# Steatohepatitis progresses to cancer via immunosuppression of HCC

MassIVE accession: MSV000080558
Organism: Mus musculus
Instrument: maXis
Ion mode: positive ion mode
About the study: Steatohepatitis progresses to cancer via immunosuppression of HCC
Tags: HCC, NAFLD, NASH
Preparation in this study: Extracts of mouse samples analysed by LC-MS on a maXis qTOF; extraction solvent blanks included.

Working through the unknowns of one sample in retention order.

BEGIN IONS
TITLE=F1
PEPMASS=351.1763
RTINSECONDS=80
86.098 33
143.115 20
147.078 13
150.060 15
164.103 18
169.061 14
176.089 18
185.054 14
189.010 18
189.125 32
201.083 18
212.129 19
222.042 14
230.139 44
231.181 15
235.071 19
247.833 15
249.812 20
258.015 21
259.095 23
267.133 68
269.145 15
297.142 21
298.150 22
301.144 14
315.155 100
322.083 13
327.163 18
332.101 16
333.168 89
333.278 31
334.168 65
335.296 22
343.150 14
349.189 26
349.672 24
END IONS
Ion formula C14H27N2O8+; adduct and structure open.

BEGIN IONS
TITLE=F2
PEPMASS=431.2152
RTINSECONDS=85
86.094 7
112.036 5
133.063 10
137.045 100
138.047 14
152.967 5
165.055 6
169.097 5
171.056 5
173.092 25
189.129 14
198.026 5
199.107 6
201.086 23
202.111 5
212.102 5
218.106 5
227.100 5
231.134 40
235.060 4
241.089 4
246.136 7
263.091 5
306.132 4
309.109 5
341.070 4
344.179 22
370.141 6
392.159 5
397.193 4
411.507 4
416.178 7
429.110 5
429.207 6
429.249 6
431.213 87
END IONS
C18H31N4O8+; most likely C18H30N4O8 as [M+H]+. No structure assigned. A better scan would help confirm this. Estimated probability 0.79.
Chance of each structure for C18H30N4O8 [M+H]+: CC(C)C(NC(=O)C1CC(O)CN1C(=O)C1CC(O)CN1C(=O)C(N)CO)C(=O)O (in silico) 0.13; none of these 0.87
Assigned peaks: 133.063: C7H7N3+•; 152.967: C2HO8+; 165.055: C9H9O3+; 169.097: C8H13N2O2+; 171.056: C10H7N2O+; 173.092: C7H13N2O3+; 199.107: C9H15N2O3+; 201.086: C8H13N2O4+; 212.102: C9H14N3O3+; 231.134: C10H19N2O4+; 306.132: C16H20NO5+; 431.213: precursor

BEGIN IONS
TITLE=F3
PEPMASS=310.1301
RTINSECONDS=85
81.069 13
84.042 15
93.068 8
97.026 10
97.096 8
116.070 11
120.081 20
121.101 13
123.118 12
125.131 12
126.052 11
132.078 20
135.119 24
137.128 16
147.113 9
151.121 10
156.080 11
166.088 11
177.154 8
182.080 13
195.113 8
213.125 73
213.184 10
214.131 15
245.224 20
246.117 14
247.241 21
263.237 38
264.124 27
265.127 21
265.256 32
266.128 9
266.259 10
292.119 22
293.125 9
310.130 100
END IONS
Neutral losses: H2O to 292.119, CH2O2 to 264.124. Fragments with one fitting formula: 156.080 C11H10N+, 123.118 C9H15+, 121.101 C9H13+, 120.081 C8H10N+, 116.070 C5H10NO2+. Possible markers: 120.081 (phenylalanine immonium).

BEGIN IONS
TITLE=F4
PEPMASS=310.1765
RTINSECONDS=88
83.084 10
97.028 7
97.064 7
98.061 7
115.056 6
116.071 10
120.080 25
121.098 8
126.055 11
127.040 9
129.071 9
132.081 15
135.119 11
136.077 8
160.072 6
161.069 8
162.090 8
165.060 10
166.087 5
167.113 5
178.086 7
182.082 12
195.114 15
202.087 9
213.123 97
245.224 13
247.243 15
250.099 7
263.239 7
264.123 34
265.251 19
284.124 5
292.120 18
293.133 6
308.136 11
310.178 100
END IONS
Fragments with one fitting formula: 132.081 C9H10N+, 126.055 C6H8NO2+, 120.080 C8H10N+, 116.071 C5H10NO2+, 98.061 C5H8NO+. Possible markers: 120.080 (phenylalanine immonium). Tentative formulas, best first: C15H24N3O4+ 0.19.

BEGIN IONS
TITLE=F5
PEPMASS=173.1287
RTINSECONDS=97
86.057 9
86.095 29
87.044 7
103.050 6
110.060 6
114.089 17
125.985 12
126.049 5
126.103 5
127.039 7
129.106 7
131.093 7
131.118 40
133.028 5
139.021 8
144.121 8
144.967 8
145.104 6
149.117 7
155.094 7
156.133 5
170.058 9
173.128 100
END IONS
C8H17N2O2+; most likely C8H16N2O2 as [M+H]+. No structure assigned.

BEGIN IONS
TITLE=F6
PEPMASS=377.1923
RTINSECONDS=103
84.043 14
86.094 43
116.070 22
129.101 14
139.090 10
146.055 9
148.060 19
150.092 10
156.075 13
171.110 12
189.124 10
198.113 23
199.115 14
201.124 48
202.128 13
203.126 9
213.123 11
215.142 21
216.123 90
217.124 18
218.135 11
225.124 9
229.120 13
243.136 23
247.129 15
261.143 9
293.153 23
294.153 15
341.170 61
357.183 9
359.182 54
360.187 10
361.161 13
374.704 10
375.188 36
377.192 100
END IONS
Ion formula probably C16H29N2O8+. A better scan would help confirm this.

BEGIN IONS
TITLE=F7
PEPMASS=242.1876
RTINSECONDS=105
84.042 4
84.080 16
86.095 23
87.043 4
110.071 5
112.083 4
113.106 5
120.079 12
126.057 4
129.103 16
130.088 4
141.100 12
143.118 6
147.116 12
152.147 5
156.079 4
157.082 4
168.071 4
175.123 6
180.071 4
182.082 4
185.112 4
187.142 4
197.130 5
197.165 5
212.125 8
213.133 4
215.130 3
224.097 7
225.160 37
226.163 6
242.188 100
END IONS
Neutral losses: NH3 to 225.160, CH3NO to 197.165, C2H7N to 197.130. Fragments with one fitting formula: 147.116 C11H15+, 143.118 C7H15N2O+, 110.071 C5H8N3+.

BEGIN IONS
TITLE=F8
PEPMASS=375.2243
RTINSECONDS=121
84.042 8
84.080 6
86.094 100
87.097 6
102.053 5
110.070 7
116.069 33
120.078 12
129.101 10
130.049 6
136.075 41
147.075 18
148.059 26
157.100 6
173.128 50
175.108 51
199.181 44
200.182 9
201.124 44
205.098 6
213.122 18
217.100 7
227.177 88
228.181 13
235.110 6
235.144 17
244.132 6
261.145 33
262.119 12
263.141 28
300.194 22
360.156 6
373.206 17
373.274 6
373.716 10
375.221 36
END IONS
Ion formula probably C16H31N4O6+. Another ion of the same compound would help confirm this. Estimated probability 0.68.
Assigned peaks: 84.080: C5H10N+; 110.070: C5H8N3+; 129.101: C6H13N2O+; 130.049: C5H8NO3+; 136.075: C8H10NO+; 148.059: C5H10NO4+; 173.128: C8H17N2O2+; 175.108: C7H15N2O3+; 199.181: C11H23N2O+; 201.124: C9H17N2O3+; 213.122: C10H17N2O3+; 235.144: C13H19N2O2+; 244.132: C15H18NO2+; 261.145: C11H21N2O5+; 262.119: C13H16N3O3+; 375.221: precursor

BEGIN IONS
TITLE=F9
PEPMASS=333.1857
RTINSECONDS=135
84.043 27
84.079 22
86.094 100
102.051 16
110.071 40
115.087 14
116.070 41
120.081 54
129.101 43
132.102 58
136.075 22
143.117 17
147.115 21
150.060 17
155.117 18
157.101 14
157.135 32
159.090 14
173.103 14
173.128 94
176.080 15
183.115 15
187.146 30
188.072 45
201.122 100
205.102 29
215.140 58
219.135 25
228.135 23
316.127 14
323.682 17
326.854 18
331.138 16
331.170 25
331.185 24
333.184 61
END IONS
Fragments with one fitting formula: 157.101 C12H13+, 120.081 C8H10N+, 116.070 C5H10NO2+, 115.087 C5H11N2O+, 110.071 C5H8N3+. Possible markers: 120.081 (phenylalanine immonium), 110.071 (histidine immonium).

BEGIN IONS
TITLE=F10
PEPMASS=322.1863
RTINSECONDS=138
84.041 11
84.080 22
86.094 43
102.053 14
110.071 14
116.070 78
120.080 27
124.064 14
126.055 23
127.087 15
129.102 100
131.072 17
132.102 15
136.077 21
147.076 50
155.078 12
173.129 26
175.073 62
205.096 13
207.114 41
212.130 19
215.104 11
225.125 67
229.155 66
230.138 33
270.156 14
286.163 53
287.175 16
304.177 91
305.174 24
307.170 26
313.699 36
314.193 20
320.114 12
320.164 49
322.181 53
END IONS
Neutral losses: 2 H2O to 286.163. Fragments with one fitting formula: 147.076 C5H11N2O3+, 132.102 C6H14NO2+, 129.102 C6H13N2O+, 127.087 C6H11N2O+, 116.070 C5H10NO2+, 110.071 C5H8N3+, 84.080 C5H10N+. Possible markers: 84.080 (lysine or pipecolate immonium).

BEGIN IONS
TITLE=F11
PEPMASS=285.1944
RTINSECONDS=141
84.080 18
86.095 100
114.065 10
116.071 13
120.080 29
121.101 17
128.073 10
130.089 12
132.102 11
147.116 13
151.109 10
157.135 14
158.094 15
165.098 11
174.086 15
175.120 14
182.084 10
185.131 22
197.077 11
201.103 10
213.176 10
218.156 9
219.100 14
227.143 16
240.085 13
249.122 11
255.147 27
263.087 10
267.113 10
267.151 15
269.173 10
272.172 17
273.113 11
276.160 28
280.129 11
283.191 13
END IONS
Fragments with one fitting formula: 121.101 C9H13+, 84.080 C5H10N+. Possible markers: 84.080 (lysine or pipecolate immonium).

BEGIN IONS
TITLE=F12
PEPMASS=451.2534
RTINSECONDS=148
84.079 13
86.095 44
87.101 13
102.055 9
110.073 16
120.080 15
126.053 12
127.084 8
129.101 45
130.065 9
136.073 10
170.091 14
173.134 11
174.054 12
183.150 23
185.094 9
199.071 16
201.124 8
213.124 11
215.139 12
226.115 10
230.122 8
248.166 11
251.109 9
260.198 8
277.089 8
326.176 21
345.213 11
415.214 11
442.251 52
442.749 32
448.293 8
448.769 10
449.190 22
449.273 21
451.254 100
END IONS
Ion formula probably C20H36N4NaO6+. Another ion of the same compound would help confirm this.

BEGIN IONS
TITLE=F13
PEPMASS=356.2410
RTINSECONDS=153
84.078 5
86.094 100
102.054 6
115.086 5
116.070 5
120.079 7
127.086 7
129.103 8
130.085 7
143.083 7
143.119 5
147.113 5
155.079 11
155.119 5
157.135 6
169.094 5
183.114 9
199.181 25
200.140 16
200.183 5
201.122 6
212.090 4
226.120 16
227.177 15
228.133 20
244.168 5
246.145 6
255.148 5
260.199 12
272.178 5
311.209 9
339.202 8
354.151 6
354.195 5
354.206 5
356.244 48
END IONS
Fragments with one fitting formula: 129.103 C6H13N2O+, 116.070 C5H10NO2+, 115.086 C5H11N2O+, 102.054 C4H8NO2+.

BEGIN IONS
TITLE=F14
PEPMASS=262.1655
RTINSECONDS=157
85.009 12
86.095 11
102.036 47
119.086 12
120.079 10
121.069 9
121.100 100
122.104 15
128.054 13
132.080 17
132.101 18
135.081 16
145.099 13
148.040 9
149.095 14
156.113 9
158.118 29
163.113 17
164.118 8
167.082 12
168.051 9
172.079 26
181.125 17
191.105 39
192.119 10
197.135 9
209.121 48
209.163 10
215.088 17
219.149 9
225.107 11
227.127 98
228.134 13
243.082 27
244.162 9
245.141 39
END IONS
Ion formula C12H24NO5+; adduct and structure open.

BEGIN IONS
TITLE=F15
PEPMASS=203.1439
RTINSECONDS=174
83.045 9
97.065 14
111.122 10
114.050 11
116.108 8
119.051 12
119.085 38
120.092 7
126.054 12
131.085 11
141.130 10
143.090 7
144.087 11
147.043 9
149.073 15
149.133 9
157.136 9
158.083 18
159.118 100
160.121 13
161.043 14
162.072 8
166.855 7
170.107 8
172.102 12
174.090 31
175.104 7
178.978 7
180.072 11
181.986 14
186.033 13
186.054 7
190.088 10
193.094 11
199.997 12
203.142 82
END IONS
Ion formula C14H19O+; adduct and structure open. A better scan would help confirm this.
